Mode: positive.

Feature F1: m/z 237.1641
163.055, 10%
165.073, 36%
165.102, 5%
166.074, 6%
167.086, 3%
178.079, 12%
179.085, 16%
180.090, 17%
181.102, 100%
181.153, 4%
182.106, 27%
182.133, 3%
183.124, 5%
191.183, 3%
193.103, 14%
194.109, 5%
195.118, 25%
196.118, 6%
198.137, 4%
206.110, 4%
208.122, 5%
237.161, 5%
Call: Ion formula probably C18H21+. This scan alone may not settle the call. Elutes at 416 s.

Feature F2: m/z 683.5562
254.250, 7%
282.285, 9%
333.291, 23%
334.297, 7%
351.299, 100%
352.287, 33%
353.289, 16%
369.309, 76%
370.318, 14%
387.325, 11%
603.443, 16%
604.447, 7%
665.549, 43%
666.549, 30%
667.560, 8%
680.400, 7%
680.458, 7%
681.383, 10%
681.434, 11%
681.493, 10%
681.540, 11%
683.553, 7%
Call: Candidate ion formulas, none certain: C39H75N2O7+ (score 0.85, explains 56%). If right, neutral C39H74N2O7, [M+H]+. Assuming C39H75N2O7+: fragment formulas: 665.549 C39H73N2O6+, 369.309 C21H41N2O3+, 351.299 C21H39N2O2+, 333.291 C21H37N2O+. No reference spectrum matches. Elutes at 489 s.

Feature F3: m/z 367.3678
181.101, 4%
205.192, 3%
216.093, 4%
219.113, 4%
230.102, 5%
233.100, 3%
233.134, 5%
238.221, 3%
247.243, 8%
261.156, 3%
265.252, 9% <C18H33O+>
266.251, 3%
294.284, 3%
329.128, 4%
347.163, 3%
349.858, 3%
350.153, 3%
350.341, 100% <C23H44NO+ (loss of NH3)>
351.344, 35%
352.343, 5%
365.209, 6%
367.366, 67% <C23H47N2O+ precursor>
Call: Ion formula probably C23H47N2O+. This scan alone may not settle the call. Elutes at 405 s.

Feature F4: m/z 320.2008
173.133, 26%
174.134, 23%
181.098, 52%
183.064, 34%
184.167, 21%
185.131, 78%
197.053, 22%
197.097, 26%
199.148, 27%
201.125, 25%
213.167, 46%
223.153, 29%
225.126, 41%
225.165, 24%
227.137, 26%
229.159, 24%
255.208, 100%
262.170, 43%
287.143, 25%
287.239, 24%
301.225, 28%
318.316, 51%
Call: Formula: undetermined. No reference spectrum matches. Elutes at 443 s.

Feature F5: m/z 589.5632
284.296, 14% <C18H38NO+>
285.299, 2%
306.276, 100% <C18H37NNaO+>
307.278, 22%
308.291, 5% <C18H39NNaO+>
309.285, 2%
586.351, 1%
587.443, 2%
Call: Ion formula probably C36H74N2NaO2+. Elutes at 521 s.

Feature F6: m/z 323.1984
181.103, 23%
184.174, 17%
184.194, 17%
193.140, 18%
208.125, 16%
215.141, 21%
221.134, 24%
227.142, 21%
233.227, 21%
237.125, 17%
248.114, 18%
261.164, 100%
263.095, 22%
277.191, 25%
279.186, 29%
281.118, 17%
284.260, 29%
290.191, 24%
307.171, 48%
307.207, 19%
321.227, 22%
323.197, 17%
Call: Ion formula probably C20H28NaO2+. Another ion of the same compound would help confirm this. Much of the strong signal is not assigned to this ion. Elutes at 435 s.

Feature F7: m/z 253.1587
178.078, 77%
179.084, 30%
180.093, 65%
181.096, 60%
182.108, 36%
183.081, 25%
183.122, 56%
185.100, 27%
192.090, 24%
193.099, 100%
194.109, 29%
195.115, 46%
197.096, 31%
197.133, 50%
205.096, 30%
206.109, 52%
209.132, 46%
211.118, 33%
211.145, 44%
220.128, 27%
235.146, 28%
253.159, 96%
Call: Ion formula probably C18H21O+. Much of the strong signal is not assigned to this ion. Elutes at 443 s.

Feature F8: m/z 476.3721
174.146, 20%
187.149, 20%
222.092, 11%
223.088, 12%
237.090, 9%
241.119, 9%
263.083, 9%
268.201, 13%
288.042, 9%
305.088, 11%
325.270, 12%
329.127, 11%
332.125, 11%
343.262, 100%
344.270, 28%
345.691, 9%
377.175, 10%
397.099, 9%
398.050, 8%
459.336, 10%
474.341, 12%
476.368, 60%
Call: Candidate ion formulas, none certain: C29H50NO4+ (score 0.34, explains 34%). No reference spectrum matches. Elutes at 382 s.

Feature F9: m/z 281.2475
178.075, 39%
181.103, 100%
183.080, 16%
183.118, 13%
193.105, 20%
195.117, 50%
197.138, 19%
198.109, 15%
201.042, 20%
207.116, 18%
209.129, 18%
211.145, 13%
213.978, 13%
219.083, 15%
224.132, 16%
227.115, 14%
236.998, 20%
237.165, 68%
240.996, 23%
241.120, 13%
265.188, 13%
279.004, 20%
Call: Ion formula probably C18H33O2+. Much of the strong signal is not assigned to this ion. Elutes at 404 s.

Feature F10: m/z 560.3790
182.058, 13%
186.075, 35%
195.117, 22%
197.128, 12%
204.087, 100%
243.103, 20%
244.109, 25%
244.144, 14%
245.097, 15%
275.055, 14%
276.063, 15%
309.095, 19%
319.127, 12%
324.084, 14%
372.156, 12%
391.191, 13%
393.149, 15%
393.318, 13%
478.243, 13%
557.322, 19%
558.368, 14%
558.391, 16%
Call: Ion formula probably C29H54NO9+. Elutes at 425 s.

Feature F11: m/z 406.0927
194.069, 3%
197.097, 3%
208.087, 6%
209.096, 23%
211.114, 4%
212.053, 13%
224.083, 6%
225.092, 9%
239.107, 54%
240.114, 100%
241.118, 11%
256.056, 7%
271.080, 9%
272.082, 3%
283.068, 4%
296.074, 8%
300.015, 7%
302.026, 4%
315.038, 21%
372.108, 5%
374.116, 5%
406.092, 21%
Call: Candidate ion formulas, none certain: C17H21NNaO7S+ (score 0.30, explains 91%). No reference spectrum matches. Elutes at 450 s.

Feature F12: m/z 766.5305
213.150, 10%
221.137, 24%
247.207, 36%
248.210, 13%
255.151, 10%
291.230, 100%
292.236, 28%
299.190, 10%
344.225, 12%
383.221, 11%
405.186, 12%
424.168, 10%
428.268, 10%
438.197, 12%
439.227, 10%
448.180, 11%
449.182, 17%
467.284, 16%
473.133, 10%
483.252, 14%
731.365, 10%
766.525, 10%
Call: Ion formula probably C39H76NO13+. Elutes at 427 s.

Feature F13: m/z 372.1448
178.128, 2%
183.120, 4% <C11H19S+>
185.103, 2%
191.140, 6%
195.082, 2%
206.103, 2%
224.201, 2%
225.127, 2%
254.168, 3%
260.020, 33% <C13H10NOS2+>
261.025, 3%
263.036, 3%
299.247, 2%
316.082, 100% <C17H18NOS2+ (loss of C4H8)>
317.087, 12%
318.085, 9%
341.066, 2%
356.205, 2%
370.217, 2%
370.315, 2%
370.348, 3%
372.144, 54% <C21H26NOS2+ precursor>
Call: Likely formula C21H25NOS2 ([M+H]+, ion C21H26NOS2+). Elutes at 497 s.
Structure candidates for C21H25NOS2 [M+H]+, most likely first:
  CC(C)(C)c1cc(Sc2nc3ccccc3s2)cc(C(C)(C)C)c1O (in silico), p=0.19
  CC(C)(C)c1cc(Sc2nc3ccccc3s2)c(O)c(C(C)(C)C)c1 (in silico), p=0.04
  something else, p=0.77

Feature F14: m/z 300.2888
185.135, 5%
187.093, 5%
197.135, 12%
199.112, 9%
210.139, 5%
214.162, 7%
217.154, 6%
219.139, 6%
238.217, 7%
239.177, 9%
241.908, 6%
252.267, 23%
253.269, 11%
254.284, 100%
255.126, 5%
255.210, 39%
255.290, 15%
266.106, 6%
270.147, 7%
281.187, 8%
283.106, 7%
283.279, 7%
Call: The ion is C18H38NO2+. Elutes at 396 s.

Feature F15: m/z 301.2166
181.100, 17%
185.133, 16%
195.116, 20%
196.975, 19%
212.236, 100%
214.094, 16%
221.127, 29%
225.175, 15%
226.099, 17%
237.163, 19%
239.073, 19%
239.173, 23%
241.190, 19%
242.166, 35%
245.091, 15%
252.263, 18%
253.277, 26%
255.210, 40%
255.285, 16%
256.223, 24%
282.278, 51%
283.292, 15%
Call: Ion formula probably C20H29O2+. Much of the strong signal is not assigned to this ion. Elutes at 394 s.

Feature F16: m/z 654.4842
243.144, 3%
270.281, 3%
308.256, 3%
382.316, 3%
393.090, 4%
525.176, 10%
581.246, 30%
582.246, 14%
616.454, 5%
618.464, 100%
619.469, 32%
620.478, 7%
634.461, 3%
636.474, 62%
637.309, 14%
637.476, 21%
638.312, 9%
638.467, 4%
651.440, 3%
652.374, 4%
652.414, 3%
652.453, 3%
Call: Neutral losses: H2O to 636.474, 2 H2O to 618.464. Candidate ion formulas, none certain: C39H64N3O5+ (score 0.58, explains 42%). If right, neutral C39H63N3O5, [M+H]+. Assuming C39H64N3O5+: fragment formulas: 636.474 C39H62N3O4+, 618.464 C39H60N3O3+. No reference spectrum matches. Elutes at 498 s.

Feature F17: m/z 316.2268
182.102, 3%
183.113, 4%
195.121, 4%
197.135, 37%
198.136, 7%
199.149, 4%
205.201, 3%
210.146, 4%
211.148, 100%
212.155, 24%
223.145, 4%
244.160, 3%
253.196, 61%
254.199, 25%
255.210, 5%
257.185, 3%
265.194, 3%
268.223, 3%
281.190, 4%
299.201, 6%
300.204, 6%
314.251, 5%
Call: The ion is C20H30NO2+. This scan alone may not settle the call. Elutes at 416 s.

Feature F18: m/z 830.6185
165.080, 2%
181.100, 3%
310.324, 4%
311.294, 100% <C20H39O2+>
312.298, 21%
313.159, 3%
313.300, 2%
349.160, 2%
355.318, 3%
362.338, 2%
425.266, 2%
463.316, 2%
465.314, 4%
519.256, 3%
519.311, 2%
521.251, 3%
547.285, 2%
579.323, 2%
603.367, 2%
827.485, 3%
827.580, 2%
828.505, 7%
Call: Ion formula probably C42H88NO14+. Elutes at 536 s.

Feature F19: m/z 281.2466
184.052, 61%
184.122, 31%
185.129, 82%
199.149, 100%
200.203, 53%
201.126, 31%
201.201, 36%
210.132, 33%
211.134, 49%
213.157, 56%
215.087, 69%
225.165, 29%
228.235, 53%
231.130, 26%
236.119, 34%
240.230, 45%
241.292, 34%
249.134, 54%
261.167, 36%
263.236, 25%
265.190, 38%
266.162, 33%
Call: Ion formula probably C18H33O2+. Much of the strong signal is not assigned to this ion. Elutes at 506 s.

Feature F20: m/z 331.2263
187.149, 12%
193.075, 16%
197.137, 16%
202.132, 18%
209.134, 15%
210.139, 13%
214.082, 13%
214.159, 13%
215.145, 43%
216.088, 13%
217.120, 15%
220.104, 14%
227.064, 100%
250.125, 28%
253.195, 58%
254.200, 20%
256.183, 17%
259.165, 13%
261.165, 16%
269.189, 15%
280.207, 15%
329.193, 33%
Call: Ion formula probably C21H31O3+. Much of the strong signal is not assigned to this ion. Elutes at 424 s.

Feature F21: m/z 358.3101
173.132, 10% <C13H17+>
175.146, 5%
185.136, 6%
187.084, 5%
189.127, 5% <C13H17O+>
199.150, 31%
206.152, 10%
210.185, 5% <C13H24NO+>
220.162, 5%
220.183, 5%
221.171, 7%
238.218, 4%
241.195, 61% <C18H25+>
242.200, 6%
243.085, 5%
259.205, 18% <C18H27O+ (loss of C6H13N)>
276.232, 23% <C18H30NO+ (loss of C6H10)>
279.207, 6%
342.189, 5%
343.145, 5%
356.322, 5%
358.311, 100% <C24H40NO+ precursor>
Call: Ion formula probably C24H40NO+. Elutes at 488 s.

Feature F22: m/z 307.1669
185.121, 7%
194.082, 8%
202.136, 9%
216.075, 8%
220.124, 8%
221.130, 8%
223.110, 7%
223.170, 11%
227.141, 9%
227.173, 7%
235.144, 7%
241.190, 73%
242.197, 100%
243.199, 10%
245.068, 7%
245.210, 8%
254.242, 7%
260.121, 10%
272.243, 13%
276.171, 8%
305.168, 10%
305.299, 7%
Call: Ion formula probably C19H24NaO2+. Another ion of the same compound would help confirm this. Much of the strong signal is not assigned to this ion. Elutes at 436 s.

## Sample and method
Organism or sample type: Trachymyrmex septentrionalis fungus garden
MS platform: maXis
Sample: method: C18 reversed phase, ESI, maXis Q-TOF; material: fungus garden; extract: dichloromethane/methanol
Title: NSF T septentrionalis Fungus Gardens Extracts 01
